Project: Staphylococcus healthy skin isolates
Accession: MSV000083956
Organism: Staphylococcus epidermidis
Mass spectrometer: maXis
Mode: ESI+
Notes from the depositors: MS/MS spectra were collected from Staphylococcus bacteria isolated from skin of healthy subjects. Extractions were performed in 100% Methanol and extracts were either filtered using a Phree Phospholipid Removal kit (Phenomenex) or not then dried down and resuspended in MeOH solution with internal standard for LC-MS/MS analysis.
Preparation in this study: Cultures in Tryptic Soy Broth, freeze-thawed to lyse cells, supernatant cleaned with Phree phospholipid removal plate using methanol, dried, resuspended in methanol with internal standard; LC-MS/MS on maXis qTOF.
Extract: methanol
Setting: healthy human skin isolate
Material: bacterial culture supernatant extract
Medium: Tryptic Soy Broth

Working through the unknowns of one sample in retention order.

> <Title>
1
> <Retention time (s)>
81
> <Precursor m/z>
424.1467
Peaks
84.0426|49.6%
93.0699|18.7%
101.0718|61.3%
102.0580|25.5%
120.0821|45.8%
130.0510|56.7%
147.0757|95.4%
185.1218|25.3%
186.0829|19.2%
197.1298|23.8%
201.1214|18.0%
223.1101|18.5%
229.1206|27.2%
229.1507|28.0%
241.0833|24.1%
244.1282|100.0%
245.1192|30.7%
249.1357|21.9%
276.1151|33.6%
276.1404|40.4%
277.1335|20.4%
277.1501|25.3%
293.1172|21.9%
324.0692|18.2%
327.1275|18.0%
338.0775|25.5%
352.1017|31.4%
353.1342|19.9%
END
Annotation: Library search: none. Formula: undetermined. Small ions: 101.0718 C4H9N2O+.

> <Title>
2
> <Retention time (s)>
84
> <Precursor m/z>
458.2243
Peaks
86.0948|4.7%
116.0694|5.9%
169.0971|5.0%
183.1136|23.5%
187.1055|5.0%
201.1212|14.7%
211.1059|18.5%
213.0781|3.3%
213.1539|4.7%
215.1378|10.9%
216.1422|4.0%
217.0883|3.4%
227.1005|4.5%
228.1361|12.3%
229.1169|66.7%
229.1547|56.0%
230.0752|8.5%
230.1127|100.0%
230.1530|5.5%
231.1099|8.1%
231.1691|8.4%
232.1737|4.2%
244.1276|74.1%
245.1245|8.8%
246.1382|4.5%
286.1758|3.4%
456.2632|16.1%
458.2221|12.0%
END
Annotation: Likely formula C19H31N5O8 ([M+H]+, ion C19H32N5O8+).
Assigned peaks: 86.0948 C5H12N+; 116.0694 C5H10NO2+; 169.0971 C8H13N2O2+; 183.1136 C9H15N2O2+; 215.1378 C10H19N2O3+; 229.1169 C10H17N2O4+; 229.1547 C11H21N2O3+; 230.1127 C9H16N3O4+; 230.1530 C15H20NO+; 231.1691 C11H23N2O3+; 232.1737 C9H22N5O2+; 245.1245 C9H17N4O4+; 458.2221 precursor
Possible structures for C19H31N5O8 [M+H]+ (probability): CC(C)C(NC(=O)C(N)CCC(=O)O)C(=O)N1CCCC1C(=O)NC(CC(N)=O)C(=O)O (in silico) (16%); none of these (84%)

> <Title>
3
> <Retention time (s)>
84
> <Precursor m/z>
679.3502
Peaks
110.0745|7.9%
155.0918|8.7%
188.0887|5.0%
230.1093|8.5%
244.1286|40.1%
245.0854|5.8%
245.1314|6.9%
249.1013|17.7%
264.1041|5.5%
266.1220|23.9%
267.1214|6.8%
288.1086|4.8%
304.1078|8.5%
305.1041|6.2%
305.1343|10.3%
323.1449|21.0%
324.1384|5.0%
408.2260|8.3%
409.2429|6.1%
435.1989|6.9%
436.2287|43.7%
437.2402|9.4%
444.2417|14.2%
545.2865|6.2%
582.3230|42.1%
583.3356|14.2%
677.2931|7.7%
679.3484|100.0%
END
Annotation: Tentative composition C29H47N10O9+.
Assigned peaks: 155.0918 C6H11N4O+; 249.1013 C16H13N2O+; 582.3230 C26H44N7O8+ (loss of C3H3N3O); 679.3484 precursor
Possible structures for C29H46N10O9 [M+H]+ (probability): CC(C)CC(NC(=O)CNC(=O)C(CCC(N)=O)NC(=O)C(N)Cc1cnc[nH]1)C(=O)N1CCCC1C(=O)NC(CCC(N)=O)C(=O)O (38%); none of these (62%)

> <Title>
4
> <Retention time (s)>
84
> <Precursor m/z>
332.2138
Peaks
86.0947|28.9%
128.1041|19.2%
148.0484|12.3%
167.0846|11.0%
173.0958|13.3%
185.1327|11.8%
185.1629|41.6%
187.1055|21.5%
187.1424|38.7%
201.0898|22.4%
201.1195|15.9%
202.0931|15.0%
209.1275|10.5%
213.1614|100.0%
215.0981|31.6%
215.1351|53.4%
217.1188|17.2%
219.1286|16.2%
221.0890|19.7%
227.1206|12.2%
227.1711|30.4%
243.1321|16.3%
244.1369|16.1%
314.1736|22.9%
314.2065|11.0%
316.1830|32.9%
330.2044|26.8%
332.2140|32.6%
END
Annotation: Tentative composition C15H30N3O5+. The call may need more than this one scan.
Assigned peaks: 86.0947 C5H12N+; 167.0846 C13H11+; 173.0958 C12H13O+; 185.1327 C14H17+; 185.1629 C10H21N2O+; 187.1055 C8H15N2O3+; 187.1424 C9H19N2O2+; 213.1614 C11H21N2O2+; 217.1188 C9H17N2O4+; 243.1321 C11H19N2O4+ (loss of C4H11NO); 314.2065 C15H28N3O4+ (loss of H2O); 316.1830 C14H26N3O5+ (loss of CH4); 332.2140 precursor

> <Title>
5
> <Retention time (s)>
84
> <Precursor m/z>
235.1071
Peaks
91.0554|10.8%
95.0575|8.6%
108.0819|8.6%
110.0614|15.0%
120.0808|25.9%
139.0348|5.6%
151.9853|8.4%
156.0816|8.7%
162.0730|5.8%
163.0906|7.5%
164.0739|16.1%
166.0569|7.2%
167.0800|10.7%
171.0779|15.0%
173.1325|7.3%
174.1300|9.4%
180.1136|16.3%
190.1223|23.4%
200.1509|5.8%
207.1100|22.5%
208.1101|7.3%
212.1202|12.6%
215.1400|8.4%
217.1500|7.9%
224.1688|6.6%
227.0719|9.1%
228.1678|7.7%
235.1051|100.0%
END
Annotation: Tentative composition C12H15N2O3+.

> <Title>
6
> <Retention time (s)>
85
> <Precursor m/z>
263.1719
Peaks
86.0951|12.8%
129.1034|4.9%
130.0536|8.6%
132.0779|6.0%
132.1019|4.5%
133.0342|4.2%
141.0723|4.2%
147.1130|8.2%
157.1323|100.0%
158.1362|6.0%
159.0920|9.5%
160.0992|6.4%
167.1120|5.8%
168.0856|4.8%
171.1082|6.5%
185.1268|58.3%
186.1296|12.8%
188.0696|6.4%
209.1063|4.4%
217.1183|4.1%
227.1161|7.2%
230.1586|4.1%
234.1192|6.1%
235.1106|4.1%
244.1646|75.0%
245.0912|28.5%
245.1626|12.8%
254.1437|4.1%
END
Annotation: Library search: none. Formula: undetermined. Precursor loses H2O to 245.1626, C6H6 to 185.1268. Small ions: 86.0951 C5H12N+.

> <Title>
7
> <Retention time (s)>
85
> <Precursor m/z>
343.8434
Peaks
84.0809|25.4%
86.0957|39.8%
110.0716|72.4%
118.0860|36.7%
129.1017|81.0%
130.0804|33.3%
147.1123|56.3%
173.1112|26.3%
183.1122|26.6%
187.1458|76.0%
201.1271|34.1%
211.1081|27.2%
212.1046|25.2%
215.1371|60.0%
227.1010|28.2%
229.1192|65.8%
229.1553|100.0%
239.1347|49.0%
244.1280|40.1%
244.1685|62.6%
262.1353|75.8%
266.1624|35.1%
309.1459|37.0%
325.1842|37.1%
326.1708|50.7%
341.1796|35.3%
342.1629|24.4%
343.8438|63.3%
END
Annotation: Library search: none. Formula: undetermined. Small ions: 118.0860 C5H12NO2+, 86.0957 C5H12N+, 84.0809 C5H10N+. Commonly read as 86.0957 (leucine or isoleucine immonium), 84.0809 (lysine or pipecolate immonium), though other structures fit.

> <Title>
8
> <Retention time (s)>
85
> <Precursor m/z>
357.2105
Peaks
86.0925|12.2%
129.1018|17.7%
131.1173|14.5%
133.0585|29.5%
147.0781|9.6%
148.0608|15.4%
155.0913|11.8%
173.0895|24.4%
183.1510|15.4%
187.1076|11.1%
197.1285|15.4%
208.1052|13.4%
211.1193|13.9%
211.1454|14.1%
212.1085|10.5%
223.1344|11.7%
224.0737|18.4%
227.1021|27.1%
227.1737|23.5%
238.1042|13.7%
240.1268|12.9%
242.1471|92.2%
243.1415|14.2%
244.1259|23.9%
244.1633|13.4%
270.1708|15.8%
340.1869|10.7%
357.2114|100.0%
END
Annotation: Tentative composition C16H29N4O5+. The call may need more than this one scan.
Assigned peaks: 129.1018 C6H13N2O+; 131.1173 C6H15N2O+; 148.0608 C5H10NO4+; 155.0913 C6H11N4O+; 183.1510 C10H19N2O+; 187.1076 C8H15N2O3+; 197.1285 C10H17N2O2+; 211.1193 C9H15N4O2+; 211.1454 C11H19N2O2+; 212.1085 C14H14NO+; 223.1344 C13H19O3+; 227.1021 C10H15N2O4+; 227.1737 C12H23N2O2+; 238.1042 C12H16NO4+; 242.1471 C11H20N3O3+; 244.1633 C11H22N3O3+; 270.1708 C14H24NO4+ (loss of C2H5N3O); 340.1869 C16H26N3O5+ (loss of NH3); 357.2114 precursor
Possible structures for C16H28N4O5 [M+H]+ (probability): Gln-Pro-Leu, CC(C)CC(NC(=O)C1CCCN1C(=O)C(N)CCC(N)=O)C(=O)O (15%); Gln-Pro-Ile, CCC(C)C(NC(=O)C1CCCN1C(=O)C(N)CCC(N)=O)C(=O)O (8%); none of these (77%)

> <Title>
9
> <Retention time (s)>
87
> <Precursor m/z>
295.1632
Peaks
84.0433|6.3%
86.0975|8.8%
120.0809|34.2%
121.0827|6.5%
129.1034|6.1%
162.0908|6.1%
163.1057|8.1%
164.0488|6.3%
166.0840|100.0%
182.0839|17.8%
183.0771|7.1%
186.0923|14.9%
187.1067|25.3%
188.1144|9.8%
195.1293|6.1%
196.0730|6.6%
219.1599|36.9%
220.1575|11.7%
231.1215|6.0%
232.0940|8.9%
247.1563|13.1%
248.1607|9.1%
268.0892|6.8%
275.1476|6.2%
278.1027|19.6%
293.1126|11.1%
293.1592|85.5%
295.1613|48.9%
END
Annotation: Tentative composition C15H23N2O4+. A better scan would help confirm this.

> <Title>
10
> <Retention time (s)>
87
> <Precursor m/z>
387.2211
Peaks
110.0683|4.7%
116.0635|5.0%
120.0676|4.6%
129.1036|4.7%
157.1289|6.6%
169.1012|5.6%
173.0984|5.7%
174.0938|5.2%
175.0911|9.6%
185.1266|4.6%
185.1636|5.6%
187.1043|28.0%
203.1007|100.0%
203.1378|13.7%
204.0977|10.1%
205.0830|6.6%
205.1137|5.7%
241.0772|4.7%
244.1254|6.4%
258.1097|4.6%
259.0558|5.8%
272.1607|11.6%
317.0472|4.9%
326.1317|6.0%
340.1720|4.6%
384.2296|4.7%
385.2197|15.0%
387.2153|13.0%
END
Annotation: Likely formula C17H30N4O6 ([M+H]+, ion C17H31N4O6+). A better scan would help confirm this.
Assigned peaks: 129.1036 C6H13N2O+; 169.1012 C13H13+; 185.1266 C9H17N2O2+; 185.1636 C10H21N2O+; 203.1007 C8H15N2O4+; 203.1378 C9H19N2O3+; 204.0977 C7H14N3O4+; 205.0830 C7H13N2O5+; 272.1607 C12H22N3O4+

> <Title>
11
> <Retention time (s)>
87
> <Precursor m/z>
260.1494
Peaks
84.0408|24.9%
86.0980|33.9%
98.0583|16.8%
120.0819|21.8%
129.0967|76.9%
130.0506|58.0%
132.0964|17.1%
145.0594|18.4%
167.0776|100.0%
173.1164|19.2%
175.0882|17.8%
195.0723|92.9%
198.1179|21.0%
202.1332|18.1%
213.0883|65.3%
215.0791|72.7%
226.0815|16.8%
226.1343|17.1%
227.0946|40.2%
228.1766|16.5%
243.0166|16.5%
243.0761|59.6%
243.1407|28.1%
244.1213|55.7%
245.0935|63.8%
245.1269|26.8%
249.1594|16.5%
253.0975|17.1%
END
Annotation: Tentative composition C12H22NO5+. A better scan would help confirm this. Some main peaks are unassigned, so the spectrum may be mixed.

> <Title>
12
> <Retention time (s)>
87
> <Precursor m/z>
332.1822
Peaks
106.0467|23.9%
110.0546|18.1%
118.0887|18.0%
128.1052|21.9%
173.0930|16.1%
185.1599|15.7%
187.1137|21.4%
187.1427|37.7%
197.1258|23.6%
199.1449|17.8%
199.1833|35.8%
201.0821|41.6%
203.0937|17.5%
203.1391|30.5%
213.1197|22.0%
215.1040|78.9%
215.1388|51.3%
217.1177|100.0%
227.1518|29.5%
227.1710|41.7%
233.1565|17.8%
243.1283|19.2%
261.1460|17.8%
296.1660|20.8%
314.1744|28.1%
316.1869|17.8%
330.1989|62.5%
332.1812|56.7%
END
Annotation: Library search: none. Formula: undetermined. Precursor loses H2O to 314.1744, C5H7NO3 to 203.1391.

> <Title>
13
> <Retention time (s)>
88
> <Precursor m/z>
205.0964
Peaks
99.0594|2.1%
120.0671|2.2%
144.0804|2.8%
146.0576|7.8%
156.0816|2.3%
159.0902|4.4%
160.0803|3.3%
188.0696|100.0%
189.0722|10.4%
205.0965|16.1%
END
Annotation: Likely formula C11H12N2O2 ([M+H]+, ion C11H13N2O2+). A better scan would help confirm this.
Assigned peaks: 159.0902 C10H11N2+ (loss of CH2O2); 188.0696 C11H10NO2+ (loss of NH3); 205.0965 precursor

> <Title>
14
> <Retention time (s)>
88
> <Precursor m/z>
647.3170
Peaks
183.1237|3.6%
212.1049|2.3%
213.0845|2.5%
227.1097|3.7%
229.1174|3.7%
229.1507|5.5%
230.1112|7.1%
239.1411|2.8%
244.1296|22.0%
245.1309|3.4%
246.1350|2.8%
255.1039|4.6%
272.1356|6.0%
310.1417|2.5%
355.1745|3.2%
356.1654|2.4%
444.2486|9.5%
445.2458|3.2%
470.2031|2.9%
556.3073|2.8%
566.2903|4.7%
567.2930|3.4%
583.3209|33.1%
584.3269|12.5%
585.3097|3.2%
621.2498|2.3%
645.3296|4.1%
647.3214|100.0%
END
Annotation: Tentative composition C26H47N8O9S+. A better scan would help confirm this.
Assigned peaks: 183.1237 C8H15N4O+; 647.3214 precursor

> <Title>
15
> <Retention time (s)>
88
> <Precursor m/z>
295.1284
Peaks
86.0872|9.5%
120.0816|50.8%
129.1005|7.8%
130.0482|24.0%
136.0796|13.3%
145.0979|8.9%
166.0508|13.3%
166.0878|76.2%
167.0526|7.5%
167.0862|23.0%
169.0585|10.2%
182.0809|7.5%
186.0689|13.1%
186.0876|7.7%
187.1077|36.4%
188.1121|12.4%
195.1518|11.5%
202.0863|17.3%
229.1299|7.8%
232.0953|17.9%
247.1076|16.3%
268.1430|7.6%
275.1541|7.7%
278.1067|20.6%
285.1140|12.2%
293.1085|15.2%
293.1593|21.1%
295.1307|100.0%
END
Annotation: [M+H]+ of C14H18N2O5; best candidate, uncertain: Glutamylphenylalanine, NC(CCC(=O)NC(Cc1ccccc1)C(=O)O)C(=O)O. Class: Carboxylic acids and derivatives.
Assigned peaks: 120.0816 C8H10N+; 129.1005 C6H13N2O+; 130.0482 C5H8NO3+; 145.0979 C6H13N2O2+; 166.0508 C8H8NO3+; 166.0878 C9H12NO2+; 167.0862 C13H11+; 169.0585 C7H9N2O3+; 182.0809 C9H12NO3+; 187.1077 C8H15N2O3+; 202.0863 C12H12NO2+ (loss of C2H7NO3); 232.0953 C13H14NO3+ (loss of CH5NO2); 247.1076 C13H15N2O3+ (loss of CH4O2); 295.1307 precursor
Possible structures for C14H18N2O5 [M+H]+ (probability): Glutamylphenylalanine, NC(CCC(=O)NC(Cc1ccccc1)C(=O)O)C(=O)O (58%); none of these (42%)

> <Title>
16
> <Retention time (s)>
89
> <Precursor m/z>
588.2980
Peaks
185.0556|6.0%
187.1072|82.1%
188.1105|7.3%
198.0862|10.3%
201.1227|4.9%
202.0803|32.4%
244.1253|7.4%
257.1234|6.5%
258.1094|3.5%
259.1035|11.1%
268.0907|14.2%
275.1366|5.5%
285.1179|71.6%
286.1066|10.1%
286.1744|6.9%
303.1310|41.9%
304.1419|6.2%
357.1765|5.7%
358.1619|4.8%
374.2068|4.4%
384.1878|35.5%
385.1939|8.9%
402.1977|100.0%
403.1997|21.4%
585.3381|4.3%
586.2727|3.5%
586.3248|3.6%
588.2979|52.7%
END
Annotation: Tentative composition C24H42N7O10+. Class: Carboxylic acids and derivatives.
Assigned peaks: 187.1072 C8H15N2O3+; 198.0862 C8H12N3O3+; 201.1227 C9H17N2O3+; 244.1253 C5H18N5O6+; 358.1619 C15H24N3O7+; 588.2979 precursor

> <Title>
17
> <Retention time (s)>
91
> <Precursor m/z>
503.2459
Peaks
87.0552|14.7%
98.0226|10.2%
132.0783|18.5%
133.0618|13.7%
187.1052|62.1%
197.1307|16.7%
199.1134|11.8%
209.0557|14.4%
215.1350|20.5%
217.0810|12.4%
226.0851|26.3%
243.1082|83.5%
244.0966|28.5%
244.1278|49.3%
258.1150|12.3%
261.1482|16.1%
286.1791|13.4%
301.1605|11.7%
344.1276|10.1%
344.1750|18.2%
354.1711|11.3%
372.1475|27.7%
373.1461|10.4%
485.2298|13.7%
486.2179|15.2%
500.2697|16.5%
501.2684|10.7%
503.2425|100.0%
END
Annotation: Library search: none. Formula: undetermined. Precursor loses NH3 to 486.2179. Small ions: 87.0552 C3H7N2O+.

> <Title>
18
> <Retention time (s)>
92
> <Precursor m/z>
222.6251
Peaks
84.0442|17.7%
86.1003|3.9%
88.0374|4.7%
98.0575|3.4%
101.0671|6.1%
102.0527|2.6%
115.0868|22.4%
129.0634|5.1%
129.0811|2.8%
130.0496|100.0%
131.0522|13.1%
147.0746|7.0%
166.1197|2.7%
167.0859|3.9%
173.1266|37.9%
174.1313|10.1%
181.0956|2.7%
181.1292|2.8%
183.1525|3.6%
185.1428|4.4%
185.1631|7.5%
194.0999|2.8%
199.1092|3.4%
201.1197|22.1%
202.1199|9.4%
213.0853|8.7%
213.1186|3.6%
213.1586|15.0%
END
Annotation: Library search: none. Formula: undetermined.

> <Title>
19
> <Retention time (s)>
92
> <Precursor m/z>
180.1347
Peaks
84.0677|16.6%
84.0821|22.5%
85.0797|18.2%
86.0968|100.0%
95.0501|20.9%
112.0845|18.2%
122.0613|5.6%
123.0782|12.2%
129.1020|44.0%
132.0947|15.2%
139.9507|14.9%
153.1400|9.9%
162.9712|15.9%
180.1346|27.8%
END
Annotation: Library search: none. Ranked ion formulas (unconfirmed): C6H18N3O3+ 0.08. Small ions: 86.0968 C5H12N+. Commonly read as 86.0968 (leucine or isoleucine immonium), though other structures fit.
